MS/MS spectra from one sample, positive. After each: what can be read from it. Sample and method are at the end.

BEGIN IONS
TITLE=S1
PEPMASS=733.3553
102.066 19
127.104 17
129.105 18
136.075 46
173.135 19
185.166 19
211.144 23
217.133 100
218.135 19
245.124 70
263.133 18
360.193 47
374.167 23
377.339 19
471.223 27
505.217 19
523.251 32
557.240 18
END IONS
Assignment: No annotation. Eluted at 4.4 min.

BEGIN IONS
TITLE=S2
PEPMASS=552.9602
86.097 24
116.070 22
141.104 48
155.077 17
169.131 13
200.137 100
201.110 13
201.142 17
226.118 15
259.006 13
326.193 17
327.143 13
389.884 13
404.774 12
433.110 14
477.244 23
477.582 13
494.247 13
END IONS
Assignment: Fragments with one fitting formula: 116.070 C5H10NO2+, 86.097 C5H12N+. Often a marker: 86.097 (leucine or isoleucine immonium); isomers are possible. Eluted at 4.5 min.

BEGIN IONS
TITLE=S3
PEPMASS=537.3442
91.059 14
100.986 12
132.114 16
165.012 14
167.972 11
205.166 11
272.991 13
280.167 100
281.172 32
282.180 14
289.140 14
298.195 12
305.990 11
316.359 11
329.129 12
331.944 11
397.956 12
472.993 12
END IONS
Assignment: Best ion formula, uncertain: C34H46N2NaO2+. Another ion of the same compound would help confirm this. Eluted at 5.8 min.

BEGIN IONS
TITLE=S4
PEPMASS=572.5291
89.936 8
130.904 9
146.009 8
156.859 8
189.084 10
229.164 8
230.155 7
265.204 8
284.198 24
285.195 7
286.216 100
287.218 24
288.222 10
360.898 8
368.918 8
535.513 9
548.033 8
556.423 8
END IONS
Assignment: Tentative formulas, best first: C34H70NO5+ 0.14. Eluted at 6.6 min.

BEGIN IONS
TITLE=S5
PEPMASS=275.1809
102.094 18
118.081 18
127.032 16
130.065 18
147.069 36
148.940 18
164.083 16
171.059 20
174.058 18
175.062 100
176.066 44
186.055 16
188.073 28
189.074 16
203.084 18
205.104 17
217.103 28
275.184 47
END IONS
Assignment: Unknown. Eluted at 12.2 min.

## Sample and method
Source: Staphylococcus aureus
Acquired on: maXis
Preparation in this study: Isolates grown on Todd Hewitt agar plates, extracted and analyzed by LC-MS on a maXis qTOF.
Medium: Todd Hewitt agar
Material: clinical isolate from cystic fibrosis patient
Study: CF Strains Todd Hewitt Agar
MassIVE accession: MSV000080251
